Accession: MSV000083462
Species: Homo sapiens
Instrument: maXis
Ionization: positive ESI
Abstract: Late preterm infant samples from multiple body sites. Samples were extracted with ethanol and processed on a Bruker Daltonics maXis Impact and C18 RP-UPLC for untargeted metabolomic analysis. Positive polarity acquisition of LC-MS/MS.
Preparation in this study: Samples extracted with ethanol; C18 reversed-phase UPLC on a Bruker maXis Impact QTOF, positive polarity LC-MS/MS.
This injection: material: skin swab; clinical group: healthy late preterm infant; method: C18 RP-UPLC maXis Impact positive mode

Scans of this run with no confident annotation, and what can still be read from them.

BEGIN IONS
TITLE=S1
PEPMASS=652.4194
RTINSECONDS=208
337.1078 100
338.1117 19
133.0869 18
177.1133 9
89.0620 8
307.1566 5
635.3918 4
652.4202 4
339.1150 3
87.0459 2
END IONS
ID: Tentative composition C28H62NO15+.

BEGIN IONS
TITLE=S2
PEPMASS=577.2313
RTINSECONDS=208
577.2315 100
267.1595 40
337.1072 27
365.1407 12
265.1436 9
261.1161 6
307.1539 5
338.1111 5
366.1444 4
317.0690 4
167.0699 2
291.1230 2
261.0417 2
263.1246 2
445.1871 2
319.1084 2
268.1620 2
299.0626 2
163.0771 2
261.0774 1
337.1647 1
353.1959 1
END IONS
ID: Tentative composition C27H38NaO12+. Estimated probability 0.58.
Candidates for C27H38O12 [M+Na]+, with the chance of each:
Ssioriside, COc1cc(CC(CO)C(COC2OCC(O)C(O)C2O)Cc2cc(OC)c(O)c(OC)c2)cc(OC)c1O, p=0.44
not listed, p=0.56
Fragment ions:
261.0417 C13H9O6+
263.1246 C13H20NaO4+
577.2315 precursor

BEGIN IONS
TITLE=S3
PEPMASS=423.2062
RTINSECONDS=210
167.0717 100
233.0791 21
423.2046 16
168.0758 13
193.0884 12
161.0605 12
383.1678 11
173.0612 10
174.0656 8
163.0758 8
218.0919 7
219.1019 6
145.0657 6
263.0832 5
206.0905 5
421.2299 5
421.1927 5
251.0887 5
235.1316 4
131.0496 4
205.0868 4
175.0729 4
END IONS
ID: [M+H]+ of C22H30O8; best candidate, uncertain: 5,5'-Dimethoxysecoisolariciresinol, COc1cc(CC(CO)C(CO)Cc2cc(OC)c(O)c(OC)c2)cc(OC)c1O. A better scan would help confirm this. Estimated probability 0.50.
Candidates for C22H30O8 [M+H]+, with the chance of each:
5,5'-Dimethoxysecoisolariciresinol, COc1cc(CC(CO)C(CO)Cc2cc(OC)c(O)c(OC)c2)cc(OC)c1O, p=0.50
COc1cc(CC(O)C(O)CC(O)CCc2cc(OC)c(O)c(OC)c2)ccc1O, p=0.03
not listed, p=0.47
Fragment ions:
131.0496 C9H7O+
145.0657 C10H9O+
161.0605 C10H9O2+
163.0758 C10H11O2+
167.0717 C9H11O3+
173.0612 C11H9O2+
193.0884 C11H13O3+
205.0868 C12H13O3+
219.1019 C13H15O3+
233.0791 C13H13O4+ loss of C9H18O4
235.1316 C14H19O3+ loss of C8H12O5
383.1678 C19H27O8+ loss of C3H4
423.2046 precursor

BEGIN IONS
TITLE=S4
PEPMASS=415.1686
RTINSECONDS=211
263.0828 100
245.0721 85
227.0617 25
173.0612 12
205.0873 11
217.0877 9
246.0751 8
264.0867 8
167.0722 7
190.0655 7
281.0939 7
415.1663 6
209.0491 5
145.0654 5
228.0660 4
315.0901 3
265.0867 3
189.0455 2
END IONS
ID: Likely metal adduct ion. Estimated probability 0.81.

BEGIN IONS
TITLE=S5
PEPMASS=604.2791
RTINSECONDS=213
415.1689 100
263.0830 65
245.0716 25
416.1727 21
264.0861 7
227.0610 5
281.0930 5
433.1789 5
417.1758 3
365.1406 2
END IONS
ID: Tentative composition C30H39N5NaO7+. Another ion of the same compound would help confirm this. Estimated probability 0.73.

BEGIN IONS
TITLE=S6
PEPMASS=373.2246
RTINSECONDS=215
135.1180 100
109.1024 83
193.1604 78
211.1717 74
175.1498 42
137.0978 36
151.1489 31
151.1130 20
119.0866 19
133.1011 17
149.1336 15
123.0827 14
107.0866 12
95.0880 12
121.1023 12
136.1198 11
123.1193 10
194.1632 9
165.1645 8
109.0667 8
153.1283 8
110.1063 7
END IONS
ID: Ion C19H33O7+, likely [M+H]+ of C19H32O7; structure open. Likely class: Fatty Acyls. Estimated probability 0.97.
Candidates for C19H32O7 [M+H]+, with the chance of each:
CC1=CC(=O)CC(C)(C)C1CCC(C)OC1OC(CO)C(O)C(O)C1O, p=0.12
not listed, p=0.88
Fragment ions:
107.0866 C8H11+
109.0667 C7H9O+
109.1024 C8H13+
119.0866 C9H11+
121.1023 C9H13+
133.1011 C10H13+
135.1180 C10H15+
137.0978 C9H13O+
149.1336 C11H17+
151.1130 C10H15O+
151.1489 C11H19+
153.1283 C10H17O+
165.1645 C12H21+
175.1498 C13H19+ loss of C6H14O7
193.1604 C13H21O+ loss of C6H12O6
211.1717 C13H23O2+ loss of C6H10O5

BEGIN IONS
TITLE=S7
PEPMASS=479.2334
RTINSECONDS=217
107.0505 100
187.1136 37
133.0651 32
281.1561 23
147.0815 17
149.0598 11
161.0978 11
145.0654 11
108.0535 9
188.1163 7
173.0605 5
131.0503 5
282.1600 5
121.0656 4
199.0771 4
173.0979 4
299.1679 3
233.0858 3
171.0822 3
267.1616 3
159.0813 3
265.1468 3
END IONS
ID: Ion C25H35O9+, likely [M+H]+ of C25H34O9; structure open. Estimated probability 0.99.
Candidates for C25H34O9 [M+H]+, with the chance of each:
OCC1OC(OC(CCc2ccc(O)cc2)CC(O)CCc2ccc(O)cc2)C(O)C(O)C1O, p=0.23
not listed, p=0.77
Fragment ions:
107.0505 C7H7O+
121.0656 C8H9O+
131.0503 C9H7O+
133.0651 C9H9O+
145.0654 C10H9O+
147.0815 C10H11O+
149.0598 C9H9O2+
161.0978 C11H13O+
173.0605 C11H9O2+
187.1136 C13H15O+
281.1561 C19H21O2+ loss of C6H14O7

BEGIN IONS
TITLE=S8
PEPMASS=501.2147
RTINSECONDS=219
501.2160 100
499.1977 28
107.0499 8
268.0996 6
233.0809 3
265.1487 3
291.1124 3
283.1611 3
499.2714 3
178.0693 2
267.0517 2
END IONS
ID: Tentative composition C25H34NaO9+.

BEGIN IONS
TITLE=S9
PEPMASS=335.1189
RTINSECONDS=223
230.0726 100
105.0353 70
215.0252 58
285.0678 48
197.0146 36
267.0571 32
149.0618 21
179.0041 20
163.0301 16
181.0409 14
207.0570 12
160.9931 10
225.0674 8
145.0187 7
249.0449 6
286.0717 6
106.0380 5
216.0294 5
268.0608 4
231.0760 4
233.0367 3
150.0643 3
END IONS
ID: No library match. Ranked ion formulas (unconfirmed): C15H19N4O3S+ (97% of fragment height). Mass differences fit C5H8 to 267.0571.

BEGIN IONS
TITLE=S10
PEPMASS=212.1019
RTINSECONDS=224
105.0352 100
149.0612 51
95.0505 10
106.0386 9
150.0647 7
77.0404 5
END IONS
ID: [M+H]+ of C11H14O4; best candidate, uncertain: 2-(2-Hydroxyethoxy)ethyl benzoate, O=C(OCCOCCO)c1ccccc1. Likely class: Benzene and substituted derivatives. What was isolated is the M+1 isotope of that ion. Estimated probability 0.65.

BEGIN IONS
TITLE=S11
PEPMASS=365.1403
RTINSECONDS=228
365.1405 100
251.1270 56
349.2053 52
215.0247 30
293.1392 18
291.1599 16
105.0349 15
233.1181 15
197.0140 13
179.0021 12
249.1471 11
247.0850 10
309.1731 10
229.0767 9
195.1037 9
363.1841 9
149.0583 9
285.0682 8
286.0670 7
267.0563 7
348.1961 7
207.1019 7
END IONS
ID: Tentative composition C20H22NaO5+. A better scan would help confirm this.

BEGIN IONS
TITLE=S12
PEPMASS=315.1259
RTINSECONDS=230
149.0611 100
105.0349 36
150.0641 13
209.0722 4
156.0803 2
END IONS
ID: [M+H]+ of C18H18O5; probably Diethylene glycol dibenzoate, O=C(OCCOCCOC(=O)c1ccccc1)c1ccccc1 or a near isomer. Estimated probability 0.89.
Candidates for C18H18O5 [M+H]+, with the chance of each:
Diethylene glycol dibenzoate, O=C(OCCOCCOC(=O)c1ccccc1)c1ccccc1, p=0.48
not listed, p=0.52
Fragment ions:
105.0349 C7H5O+
149.0611 C9H9O2+ loss of C9H10O3

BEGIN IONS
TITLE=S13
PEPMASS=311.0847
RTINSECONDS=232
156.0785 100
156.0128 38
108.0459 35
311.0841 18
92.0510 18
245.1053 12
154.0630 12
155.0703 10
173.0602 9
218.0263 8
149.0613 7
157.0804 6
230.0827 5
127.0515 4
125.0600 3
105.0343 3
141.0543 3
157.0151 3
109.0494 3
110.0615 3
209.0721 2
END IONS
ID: [M+H]+ of C12H14N4O4S; a weak lead is Sulfadimethoxine, COc1cc(NS(=O)(=O)c2ccc(N)cc2)nc(OC)n1 or something close to it. A better scan would help confirm this. Estimated probability 0.62.
Candidates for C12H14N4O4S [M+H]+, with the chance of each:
Sulfadimethoxine, COc1cc(NS(=O)(=O)c2ccc(N)cc2)nc(OC)n1, p=0.24
Sulfadoxine, COc1ncnc(NS(=O)(=O)c2ccc(N)cc2)c1OC, p=0.07
sulphamoprine, COc1cc(OC)nc(NS(=O)(=O)c2ccc(N)cc2)n1, p=0.03
not listed, p=0.66
Fragment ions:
92.0510 C6H6N+
108.0459 C6H6NO+
127.0515 C5H7N2O2+ loss of C7H8N2O2S
149.0613 C9H9O2+ loss of C3H6N4O2S
155.0703 C8H11O3+ loss of C4H4N4OS
156.0128 C6H6NO2S+ loss of C6H9N3O2
218.0263 C11H8NO2S+ loss of CH7N3O2
245.1053 C12H13N4O2+ loss of H2O2S
311.0841 precursor

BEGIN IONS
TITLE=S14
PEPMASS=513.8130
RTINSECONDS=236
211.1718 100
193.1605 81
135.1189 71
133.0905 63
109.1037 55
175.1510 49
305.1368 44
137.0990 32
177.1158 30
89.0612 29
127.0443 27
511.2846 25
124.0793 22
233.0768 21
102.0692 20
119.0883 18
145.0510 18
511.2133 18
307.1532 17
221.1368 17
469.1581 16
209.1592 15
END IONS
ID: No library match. Formula: undetermined. By mass alone: 135.1189 C10H15+, 89.0612 C4H9O2+.

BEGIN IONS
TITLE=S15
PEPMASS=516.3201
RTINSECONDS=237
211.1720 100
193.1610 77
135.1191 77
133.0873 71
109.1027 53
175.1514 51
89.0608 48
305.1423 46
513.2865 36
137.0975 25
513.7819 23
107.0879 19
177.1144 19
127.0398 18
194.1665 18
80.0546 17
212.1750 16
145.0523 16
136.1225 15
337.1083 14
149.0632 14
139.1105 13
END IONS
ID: Tentative composition C26H46NO9+. A better scan would help confirm this. Estimated probability 0.71.
Fragment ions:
89.0608 C4H9O2+
109.1027 C8H13+
127.0398 C6H7O3+
133.0873 C6H13O3+
137.0975 C9H13O+
139.1105 C9H15O+
193.1610 C13H21O+
211.1720 C13H23O2+

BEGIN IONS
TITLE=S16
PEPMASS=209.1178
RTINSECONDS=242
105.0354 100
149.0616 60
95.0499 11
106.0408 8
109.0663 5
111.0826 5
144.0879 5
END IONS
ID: Ion C12H17O3+, likely [M+H]+ of C12H16O3; structure open. Likely class: Benzene and substituted derivatives. A better scan would help confirm this. Estimated probability 0.93.
Candidates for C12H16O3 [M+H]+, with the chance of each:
2-propoxyethyl benzoate, CCCOCCOC(=O)c1ccccc1, p=0.30
2-propan-2-yloxyethyl benzoate, CC(C)OCCOC(=O)c1ccccc1, p=0.08
not listed, p=0.62
Fragment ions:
95.0499 C6H7O+ loss of C6H10O2
105.0354 C7H5O+ loss of C5H12O2
109.0663 C7H9O+ loss of C5H8O2
111.0826 C7H11O+ loss of C5H6O2
149.0616 C9H9O2+ loss of C3H8O

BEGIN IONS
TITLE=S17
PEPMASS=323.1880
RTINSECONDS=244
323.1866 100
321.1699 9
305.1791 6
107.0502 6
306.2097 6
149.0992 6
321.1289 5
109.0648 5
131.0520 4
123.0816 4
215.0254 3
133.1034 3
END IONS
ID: Tentative composition C18H27O5+. A better scan would help confirm this.

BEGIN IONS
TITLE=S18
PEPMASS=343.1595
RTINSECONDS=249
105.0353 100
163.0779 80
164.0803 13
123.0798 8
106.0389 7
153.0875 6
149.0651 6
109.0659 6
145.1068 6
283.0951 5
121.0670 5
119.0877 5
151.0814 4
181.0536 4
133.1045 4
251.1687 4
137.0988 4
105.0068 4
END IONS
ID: Tentative composition C18H20FN4O2+. A better scan would help confirm this. Estimated probability 0.67.
Fragment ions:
121.0670 C5H10FO2+
123.0798 C8H11O+
133.1045 C7H14FO+
145.1068 C5H13N4O+ loss of C13H7FO

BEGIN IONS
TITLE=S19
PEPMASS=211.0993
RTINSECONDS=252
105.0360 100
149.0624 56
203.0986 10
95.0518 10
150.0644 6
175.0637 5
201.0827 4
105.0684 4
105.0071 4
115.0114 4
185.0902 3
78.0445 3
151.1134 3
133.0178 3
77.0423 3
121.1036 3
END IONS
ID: Tentative composition C11H15O4+. A better scan would help confirm this. Some main peaks are unassigned, so the spectrum may be mixed.

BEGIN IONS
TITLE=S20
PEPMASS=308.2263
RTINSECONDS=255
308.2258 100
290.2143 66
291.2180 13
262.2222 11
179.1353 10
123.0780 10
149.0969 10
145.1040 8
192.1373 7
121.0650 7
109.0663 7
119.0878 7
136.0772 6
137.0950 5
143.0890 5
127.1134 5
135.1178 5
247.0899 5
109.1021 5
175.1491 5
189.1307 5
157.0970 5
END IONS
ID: Tentative composition C15H34NO3S+. Estimated probability 0.63.
Fragment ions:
109.0663 C7H9O+ loss of C8H25NO2S
109.1021 C8H13+ loss of C7H21NO3S
119.0878 C6H15S+ loss of C9H19NO3
121.0650 C8H9O+ loss of C7H25NO2S
127.1134 C8H15O+ loss of C7H19NO2S
135.1178 C10H15+ loss of C5H19NO3S
137.0950 C9H13O+ loss of C6H21NO2S
143.0890 C8H15S+ loss of C7H19NO3
145.1040 C8H17S+ loss of C7H17NO3
149.0969 C10H13O+ loss of C5H21NO2S
175.1491 C13H19+ loss of C2H15NO3S
189.1307 C10H21OS+ loss of C5H13NO2
262.2222 C14H32NOS+ loss of CH2O2
290.2143 C15H32NO2S+ loss of H2O
308.2258 precursor

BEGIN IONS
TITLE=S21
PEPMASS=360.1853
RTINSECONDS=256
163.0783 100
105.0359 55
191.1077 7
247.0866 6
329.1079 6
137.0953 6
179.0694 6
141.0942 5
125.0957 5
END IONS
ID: Tentative composition C20H26NO5+. A better scan would help confirm this. Some main peaks are unassigned, so the spectrum may be mixed.

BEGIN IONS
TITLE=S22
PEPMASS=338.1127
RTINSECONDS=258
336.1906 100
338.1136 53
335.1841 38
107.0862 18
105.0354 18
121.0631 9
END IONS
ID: Tentative composition C18H18NaO5+. What was isolated is the M+1 isotope of that ion.
